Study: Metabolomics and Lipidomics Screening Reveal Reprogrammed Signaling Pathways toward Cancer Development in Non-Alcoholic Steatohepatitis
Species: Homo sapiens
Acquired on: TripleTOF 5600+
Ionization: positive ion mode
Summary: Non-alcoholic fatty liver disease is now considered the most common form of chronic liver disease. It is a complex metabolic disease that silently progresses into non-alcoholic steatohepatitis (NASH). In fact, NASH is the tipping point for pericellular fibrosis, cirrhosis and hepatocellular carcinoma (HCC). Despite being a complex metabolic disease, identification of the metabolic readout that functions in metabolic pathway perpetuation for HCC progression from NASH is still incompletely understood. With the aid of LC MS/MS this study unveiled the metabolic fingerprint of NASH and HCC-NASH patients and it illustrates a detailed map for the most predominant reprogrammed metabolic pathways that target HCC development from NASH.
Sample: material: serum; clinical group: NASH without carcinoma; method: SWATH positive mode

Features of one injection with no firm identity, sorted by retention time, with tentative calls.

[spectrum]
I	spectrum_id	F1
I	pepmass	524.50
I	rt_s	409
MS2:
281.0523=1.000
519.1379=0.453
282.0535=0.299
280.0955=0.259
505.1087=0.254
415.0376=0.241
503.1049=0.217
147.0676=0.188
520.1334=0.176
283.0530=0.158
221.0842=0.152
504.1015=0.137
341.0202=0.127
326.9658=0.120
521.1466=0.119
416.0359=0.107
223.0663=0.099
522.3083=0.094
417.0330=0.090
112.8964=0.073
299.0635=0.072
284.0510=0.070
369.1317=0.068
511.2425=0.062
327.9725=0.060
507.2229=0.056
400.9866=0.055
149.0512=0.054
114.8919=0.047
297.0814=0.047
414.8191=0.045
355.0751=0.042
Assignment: Likely siloxane background ion.

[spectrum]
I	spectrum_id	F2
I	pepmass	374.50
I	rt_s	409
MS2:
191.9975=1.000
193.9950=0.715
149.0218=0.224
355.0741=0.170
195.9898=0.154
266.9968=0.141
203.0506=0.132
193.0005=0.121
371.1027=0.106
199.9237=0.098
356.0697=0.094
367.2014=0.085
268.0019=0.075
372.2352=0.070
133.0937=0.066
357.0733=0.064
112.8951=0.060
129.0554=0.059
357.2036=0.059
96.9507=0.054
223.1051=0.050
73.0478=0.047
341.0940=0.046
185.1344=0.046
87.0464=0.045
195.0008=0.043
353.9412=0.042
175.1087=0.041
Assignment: Likely siloxane background ion. This scan alone may not settle the call.

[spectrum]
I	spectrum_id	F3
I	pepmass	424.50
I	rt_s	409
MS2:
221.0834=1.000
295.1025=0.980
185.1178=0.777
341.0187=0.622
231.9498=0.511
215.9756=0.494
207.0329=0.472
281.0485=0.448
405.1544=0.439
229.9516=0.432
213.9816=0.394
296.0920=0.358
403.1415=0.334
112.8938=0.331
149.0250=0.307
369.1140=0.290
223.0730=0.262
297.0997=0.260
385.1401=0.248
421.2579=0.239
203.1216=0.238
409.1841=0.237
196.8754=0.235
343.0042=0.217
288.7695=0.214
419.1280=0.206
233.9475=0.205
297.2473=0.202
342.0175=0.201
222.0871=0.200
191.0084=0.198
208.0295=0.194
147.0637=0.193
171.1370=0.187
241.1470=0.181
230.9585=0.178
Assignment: Likely siloxane background ion. This scan alone may not settle the call.

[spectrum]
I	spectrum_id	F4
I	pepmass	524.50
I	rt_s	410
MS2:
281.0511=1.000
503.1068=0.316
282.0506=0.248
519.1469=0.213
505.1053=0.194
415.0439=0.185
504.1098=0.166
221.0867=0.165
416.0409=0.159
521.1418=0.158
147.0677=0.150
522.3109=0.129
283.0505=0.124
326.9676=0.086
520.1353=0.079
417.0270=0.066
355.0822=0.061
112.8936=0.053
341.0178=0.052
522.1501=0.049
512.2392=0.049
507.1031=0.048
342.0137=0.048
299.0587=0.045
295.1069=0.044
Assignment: Likely siloxane background ion.

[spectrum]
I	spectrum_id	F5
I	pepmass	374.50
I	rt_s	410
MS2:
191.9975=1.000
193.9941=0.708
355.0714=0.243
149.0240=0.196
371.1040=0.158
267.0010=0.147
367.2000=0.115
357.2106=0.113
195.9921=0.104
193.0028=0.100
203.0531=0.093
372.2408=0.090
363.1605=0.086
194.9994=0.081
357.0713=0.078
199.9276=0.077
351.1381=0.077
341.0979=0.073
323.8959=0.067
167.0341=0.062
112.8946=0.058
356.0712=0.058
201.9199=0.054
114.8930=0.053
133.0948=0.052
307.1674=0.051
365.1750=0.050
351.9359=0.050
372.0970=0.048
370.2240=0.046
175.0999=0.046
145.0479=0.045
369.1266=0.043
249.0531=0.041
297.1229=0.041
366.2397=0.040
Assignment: Likely siloxane background ion. This scan alone may not settle the call.

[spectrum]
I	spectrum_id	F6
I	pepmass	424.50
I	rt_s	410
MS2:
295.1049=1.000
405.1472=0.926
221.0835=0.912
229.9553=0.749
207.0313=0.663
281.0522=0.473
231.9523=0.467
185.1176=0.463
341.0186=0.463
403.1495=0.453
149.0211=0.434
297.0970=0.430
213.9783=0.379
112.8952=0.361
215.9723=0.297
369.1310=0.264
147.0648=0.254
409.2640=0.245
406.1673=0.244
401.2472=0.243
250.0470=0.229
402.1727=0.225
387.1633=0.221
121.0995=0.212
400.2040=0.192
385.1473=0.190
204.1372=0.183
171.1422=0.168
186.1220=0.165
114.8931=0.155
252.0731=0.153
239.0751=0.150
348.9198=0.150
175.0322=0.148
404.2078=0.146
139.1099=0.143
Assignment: Likely siloxane background ion. This scan alone may not settle the call.

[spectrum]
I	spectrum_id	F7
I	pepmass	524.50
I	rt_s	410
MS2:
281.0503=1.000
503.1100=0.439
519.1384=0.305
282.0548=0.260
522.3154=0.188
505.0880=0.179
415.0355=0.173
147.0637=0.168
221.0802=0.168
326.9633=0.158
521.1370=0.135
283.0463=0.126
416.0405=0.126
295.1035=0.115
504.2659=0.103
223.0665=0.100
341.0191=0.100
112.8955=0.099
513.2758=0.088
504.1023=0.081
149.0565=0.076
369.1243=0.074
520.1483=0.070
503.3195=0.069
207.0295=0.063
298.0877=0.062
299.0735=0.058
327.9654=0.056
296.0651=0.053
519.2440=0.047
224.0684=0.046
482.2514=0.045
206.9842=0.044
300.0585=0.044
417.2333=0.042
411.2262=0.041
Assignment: Likely siloxane background ion.

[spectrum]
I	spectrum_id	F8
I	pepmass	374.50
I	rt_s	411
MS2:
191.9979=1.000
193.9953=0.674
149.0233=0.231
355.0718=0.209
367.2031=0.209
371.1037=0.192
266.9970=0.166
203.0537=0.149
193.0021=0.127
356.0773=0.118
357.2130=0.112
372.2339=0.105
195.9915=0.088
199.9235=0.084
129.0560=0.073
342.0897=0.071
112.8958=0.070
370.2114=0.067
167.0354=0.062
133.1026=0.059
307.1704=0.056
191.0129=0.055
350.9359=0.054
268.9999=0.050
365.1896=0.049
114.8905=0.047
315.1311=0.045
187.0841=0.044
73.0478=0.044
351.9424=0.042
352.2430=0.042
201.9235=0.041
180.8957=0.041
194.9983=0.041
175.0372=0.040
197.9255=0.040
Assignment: Likely siloxane background ion. This scan alone may not settle the call.
